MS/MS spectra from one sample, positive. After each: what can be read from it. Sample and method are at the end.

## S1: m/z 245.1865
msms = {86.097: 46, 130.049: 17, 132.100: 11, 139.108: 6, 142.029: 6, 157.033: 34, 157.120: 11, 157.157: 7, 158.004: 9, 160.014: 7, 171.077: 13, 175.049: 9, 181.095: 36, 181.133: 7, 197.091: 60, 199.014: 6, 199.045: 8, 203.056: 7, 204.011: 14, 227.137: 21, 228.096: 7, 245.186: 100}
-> Ion formula C12H25N2O3+; adduct and structure open. A better scan would help confirm this. RT 9.9 min.

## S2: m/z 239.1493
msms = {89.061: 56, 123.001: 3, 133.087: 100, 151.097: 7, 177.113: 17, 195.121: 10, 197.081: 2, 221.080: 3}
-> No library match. Tentative formulas, best first: C10H23O6+, score 0.61. If right, neutral C10H22O6, [M+H]+. Assuming C10H23O6+: main product ions: 177.113 C8H17O4+, 151.097 C6H15O4+, 133.087 C6H13O3+, 89.061 C4H9O2+. RT 10.1 min.

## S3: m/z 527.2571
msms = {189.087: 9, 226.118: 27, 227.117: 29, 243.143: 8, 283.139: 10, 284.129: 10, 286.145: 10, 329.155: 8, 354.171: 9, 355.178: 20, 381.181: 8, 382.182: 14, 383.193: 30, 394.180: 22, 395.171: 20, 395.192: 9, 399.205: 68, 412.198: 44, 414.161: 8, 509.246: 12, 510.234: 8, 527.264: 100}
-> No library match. Tentative formulas, best first: C20H39N4O12+, score 0.36; C25H39N2O10+, score 0.20. Precursor loses NH3 to 510.234, H2O to 509.246. RT 9.9 min.

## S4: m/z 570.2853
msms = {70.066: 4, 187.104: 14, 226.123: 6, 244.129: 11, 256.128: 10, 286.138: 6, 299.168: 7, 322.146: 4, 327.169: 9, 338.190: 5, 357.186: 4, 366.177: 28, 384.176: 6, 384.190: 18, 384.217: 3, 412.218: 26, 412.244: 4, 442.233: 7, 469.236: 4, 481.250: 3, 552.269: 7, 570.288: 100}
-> Likely formula C24H39N7O9 ([M+H]+, ion C24H40N7O9+). A better scan would help confirm this. RT 10.0 min.
Peak assignments: 70.066 C4H8N+ | 226.123 C15H16NO+ | 322.146 C9H20N7O6+ | 338.190 C13H28N3O7+ | 442.233 C19H32N5O7+ (C5H8N2O2 lost) | 570.288 C24H40N7O9+ (precursor)

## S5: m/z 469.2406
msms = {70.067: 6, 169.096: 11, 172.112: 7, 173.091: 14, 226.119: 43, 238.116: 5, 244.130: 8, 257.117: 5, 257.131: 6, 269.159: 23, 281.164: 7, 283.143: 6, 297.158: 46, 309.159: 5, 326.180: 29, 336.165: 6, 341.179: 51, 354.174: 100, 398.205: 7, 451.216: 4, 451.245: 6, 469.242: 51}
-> Likely formula C20H32N6O7 ([M+H]+, ion C20H33N6O7+). Class: Polypeptides. A better scan would help confirm this. RT 10.0 min.
Structure candidates for C20H32N6O7 [M+H]+, most likely first: CC(N)C(=O)NCC(=O)N1CCCC1C(=O)NC(C)C(=O)NCC(=O)N1CCCC1C(=O)O (in silico) 0.19 | something else 0.81
Peak assignments: 172.112 C12H14N+ | 226.119 C10H16N3O3+ | 238.116 C6H16N5O5+ | 244.130 C10H18N3O4+ | 336.165 C15H22N5O4+ (C5H11NO3 lost) | 354.174 C15H24N5O5+ (C5H9NO2 lost) | 398.205 C17H28N5O6+ (C3H5NO lost) | 469.242 C20H33N6O7+ (precursor)

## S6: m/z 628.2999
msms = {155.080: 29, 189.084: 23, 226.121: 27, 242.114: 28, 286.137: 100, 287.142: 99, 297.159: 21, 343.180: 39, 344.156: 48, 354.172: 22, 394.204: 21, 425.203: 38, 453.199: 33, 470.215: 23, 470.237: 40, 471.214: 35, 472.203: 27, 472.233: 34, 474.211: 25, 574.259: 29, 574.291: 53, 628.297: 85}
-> Best ion formula, uncertain: C26H42N7O11+. This ion alone may not settle the call. RT 9.6 min.
Peak assignments: 297.159 C18H21N2O2+ | 470.215 C21H32N3O9+ (C5H10N4O2 lost) | 574.259 C26H36N7O8+ (3 H2O lost) | 628.297 C26H42N7O11+ (precursor)

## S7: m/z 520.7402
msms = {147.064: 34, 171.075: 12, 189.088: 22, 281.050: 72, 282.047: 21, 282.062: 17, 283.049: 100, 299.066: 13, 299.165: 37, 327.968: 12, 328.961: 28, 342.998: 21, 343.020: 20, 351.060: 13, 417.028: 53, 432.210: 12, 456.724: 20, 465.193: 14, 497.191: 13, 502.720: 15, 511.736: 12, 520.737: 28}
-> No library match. No formula scored well. Precursor loses CH2O2 + H2O to 456.724. RT 9.6 min.

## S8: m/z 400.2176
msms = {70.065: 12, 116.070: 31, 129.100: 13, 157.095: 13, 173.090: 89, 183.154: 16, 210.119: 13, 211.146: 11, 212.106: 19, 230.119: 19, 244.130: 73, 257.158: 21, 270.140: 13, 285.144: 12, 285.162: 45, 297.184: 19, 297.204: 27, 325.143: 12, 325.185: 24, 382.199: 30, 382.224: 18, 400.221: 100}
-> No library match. No formula scored well. Precursor loses C2H5NO2 to 325.185. By mass alone: 116.070 C5H10NO2+, 70.065 C4H8N+. RT 9.8 min.

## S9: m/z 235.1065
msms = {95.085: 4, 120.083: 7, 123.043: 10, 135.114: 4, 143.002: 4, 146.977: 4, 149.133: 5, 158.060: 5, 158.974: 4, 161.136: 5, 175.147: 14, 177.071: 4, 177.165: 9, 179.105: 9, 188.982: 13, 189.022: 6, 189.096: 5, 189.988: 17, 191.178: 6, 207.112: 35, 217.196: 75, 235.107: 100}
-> Best ion formula, uncertain: C12H15N2O3+. RT 9.7 min.

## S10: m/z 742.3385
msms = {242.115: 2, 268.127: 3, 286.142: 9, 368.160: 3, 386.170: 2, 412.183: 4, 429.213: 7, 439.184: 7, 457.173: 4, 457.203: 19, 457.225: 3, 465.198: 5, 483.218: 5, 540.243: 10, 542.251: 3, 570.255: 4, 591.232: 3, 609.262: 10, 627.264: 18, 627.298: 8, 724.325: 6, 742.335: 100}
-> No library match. Tentative formulas, best first: C34H52N3O15+, score 0.22. Precursor loses H2O to 724.325. RT 9.7 min.

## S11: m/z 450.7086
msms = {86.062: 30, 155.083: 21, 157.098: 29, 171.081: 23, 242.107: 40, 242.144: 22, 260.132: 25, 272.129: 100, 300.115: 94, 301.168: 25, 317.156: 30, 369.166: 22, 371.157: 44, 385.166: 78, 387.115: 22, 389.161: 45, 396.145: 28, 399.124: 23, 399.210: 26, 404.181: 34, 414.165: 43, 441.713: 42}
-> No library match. No formula scored well. By mass alone: 86.062 C4H8NO+. RT 10.0 min.

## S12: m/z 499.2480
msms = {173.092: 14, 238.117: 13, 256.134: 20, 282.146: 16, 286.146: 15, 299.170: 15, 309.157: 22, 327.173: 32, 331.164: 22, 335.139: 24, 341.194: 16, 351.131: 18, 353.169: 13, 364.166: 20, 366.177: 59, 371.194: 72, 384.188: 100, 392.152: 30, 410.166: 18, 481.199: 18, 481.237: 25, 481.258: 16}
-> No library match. No formula scored well. Precursor loses H2O to 481.237. RT 10.0 min.

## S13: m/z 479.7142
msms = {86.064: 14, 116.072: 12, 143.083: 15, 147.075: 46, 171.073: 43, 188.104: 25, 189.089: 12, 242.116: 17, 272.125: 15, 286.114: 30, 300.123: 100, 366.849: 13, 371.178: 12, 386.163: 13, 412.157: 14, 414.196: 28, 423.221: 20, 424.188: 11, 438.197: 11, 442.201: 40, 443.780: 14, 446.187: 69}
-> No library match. No formula scored well. By mass alone: 147.075 C5H11N2O3+, 116.072 C5H10NO2+. RT 10.0 min.

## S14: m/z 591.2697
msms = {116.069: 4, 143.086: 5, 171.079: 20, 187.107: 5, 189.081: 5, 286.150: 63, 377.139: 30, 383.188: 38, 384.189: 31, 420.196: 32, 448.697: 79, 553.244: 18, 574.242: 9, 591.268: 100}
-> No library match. No formula scored well. Precursor loses NH3 to 574.242. By mass alone: 116.069 C5H10NO2+. RT 10.1 min.

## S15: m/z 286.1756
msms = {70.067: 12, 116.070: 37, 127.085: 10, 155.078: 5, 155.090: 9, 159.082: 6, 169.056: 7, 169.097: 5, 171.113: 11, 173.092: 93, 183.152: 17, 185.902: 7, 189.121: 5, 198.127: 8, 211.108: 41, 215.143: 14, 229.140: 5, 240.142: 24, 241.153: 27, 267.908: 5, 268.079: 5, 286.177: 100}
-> Likely formula C13H23N3O4 ([M+H]+, ion C13H24N3O4+). RT 10.1 min.
Structure candidates for C13H23N3O4 [M+H]+, most likely first: Ile-Gly-Pro, CCC(C)C(N)C(=O)NCC(=O)N1CCCC1C(=O)O 0.21 | CC(C)CC(N)C(=O)NCC(=O)N1CCCC1C(=O)O 0.21 | Ile-Pro-Gly, CCC(C)C(N)C(=O)N1CCCC1C(=O)NCC(=O)O 0.08 | Leu-Pro-Gly, CC(C)CC(N)C(=O)N1CCCC1C(=O)NCC(=O)O 0.07 | something else 0.43
Peak assignments: 70.067 C4H8N+ | 116.070 C5H10NO2+ (C8H14N2O2 lost) | 127.085 C6H11N2O+ (C7H13NO3 lost) | 169.097 C8H13N2O2+ (C5H11NO2 lost) | 171.113 C8H15N2O2+ (C5H9NO2 lost) | 173.092 C7H13N2O3+ (C6H11NO lost) | 211.108 C10H15N2O3+ (C3H9NO lost) | 241.153 C12H21N2O3+ (CH3NO lost) | 286.177 C13H24N3O4+ (precursor)

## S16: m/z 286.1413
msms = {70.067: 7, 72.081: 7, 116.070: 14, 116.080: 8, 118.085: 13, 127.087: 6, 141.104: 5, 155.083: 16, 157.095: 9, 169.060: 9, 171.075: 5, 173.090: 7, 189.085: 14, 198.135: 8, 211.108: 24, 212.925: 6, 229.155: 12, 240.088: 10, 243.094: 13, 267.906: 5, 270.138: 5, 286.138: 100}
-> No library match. No formula scored well. Precursor loses C2H5NO2 to 211.108. By mass alone: 118.085 C5H12NO2+, 116.070 C5H10NO2+, 72.081 C4H10N+. RT 9.9 min.

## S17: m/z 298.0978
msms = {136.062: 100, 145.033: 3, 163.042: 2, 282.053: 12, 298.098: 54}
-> Tentatively 5'-methylthioadenosine, CSCC1OC(n2cnc3c(N)ncnc32)C(O)C1O or a related isomer (C11H15N5O3S, [M+H]+). RT 10.1 min.
Peak assignments: 136.062 C5H6N5+ (C6H10O3S lost) | 298.098 C11H16N5O3S+ (precursor)

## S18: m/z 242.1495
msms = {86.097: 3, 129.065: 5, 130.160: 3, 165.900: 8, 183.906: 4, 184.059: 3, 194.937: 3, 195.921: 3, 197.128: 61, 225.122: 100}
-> Tentatively CC(C)CC1NC(=O)C(CCC(N)=O)NC1=O or a related isomer (C11H19N3O3, [M+H]+). Class: Carboxylic acids and derivatives. RT 9.8 min.
Structure candidates for C11H19N3O3 [M+H]+, most likely first: CC(C)CC1NC(=O)C(CCC(N)=O)NC1=O 0.70 | something else 0.30
Peak assignments: 129.065 C5H9N2O2+ (C6H11NO lost) | 197.128 C10H17N2O2+ (CH3NO lost) | 225.122 C11H17N2O3+ (NH3 lost)

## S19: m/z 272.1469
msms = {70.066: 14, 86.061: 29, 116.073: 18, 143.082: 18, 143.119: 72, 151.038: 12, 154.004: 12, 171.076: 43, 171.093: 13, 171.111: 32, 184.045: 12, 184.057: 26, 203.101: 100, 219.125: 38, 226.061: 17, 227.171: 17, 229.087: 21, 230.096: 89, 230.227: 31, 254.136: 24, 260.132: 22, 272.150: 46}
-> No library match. No formula scored well. Precursor loses H2O to 254.136. By mass alone: 143.119 C7H15N2O+, 86.061 C4H8NO+, 70.066 C4H8N+. RT 9.7 min.

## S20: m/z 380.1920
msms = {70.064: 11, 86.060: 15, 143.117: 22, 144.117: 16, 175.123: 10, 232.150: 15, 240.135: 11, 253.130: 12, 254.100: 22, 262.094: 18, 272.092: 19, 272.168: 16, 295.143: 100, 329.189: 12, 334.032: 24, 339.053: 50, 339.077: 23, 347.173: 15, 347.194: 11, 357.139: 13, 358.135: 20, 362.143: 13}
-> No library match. No formula scored well. By mass alone: 86.060 C4H8NO+, 70.064 C4H8N+. RT 9.7 min.

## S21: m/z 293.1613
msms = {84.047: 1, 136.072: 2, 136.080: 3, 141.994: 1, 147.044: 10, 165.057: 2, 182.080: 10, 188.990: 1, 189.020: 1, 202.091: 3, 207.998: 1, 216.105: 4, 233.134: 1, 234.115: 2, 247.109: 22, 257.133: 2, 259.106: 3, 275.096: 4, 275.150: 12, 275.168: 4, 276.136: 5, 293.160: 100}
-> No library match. Tentative formulas, best first: C14H21N4O3+, score 0.85. If right, neutral C14H20N4O3, [M+H]+. Assuming C14H21N4O3+: peaks explained: 276.136 C14H18N3O3+, 275.150 C14H19N4O2+, 247.109 C13H15N2O3+, 147.044 C9H7O2+, 136.072 C3H10N3O3+. Precursor loses NH3 to 276.136, H2O to 275.150. RT 10.0 min.

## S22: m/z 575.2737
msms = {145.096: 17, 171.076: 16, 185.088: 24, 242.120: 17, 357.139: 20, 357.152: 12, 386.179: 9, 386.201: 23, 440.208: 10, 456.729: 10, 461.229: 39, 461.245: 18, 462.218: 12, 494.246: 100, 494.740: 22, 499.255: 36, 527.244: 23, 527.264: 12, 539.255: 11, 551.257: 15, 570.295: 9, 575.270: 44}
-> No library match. No formula scored well. Precursor loses 2 H2O to 539.255. By mass alone: 145.096 C6H13N2O2+. RT 9.9 min.

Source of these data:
Species: Aspergillus sydowii
Mass spectrometer: TripleTOF 5600
Preparation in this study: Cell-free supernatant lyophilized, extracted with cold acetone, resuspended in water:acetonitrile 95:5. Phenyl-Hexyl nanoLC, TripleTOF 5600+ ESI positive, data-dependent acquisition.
Material: culture supernatant
Strain: EXF-12860
Time: 4 days
Treatment: 1 M NaCl (optimal)
Method: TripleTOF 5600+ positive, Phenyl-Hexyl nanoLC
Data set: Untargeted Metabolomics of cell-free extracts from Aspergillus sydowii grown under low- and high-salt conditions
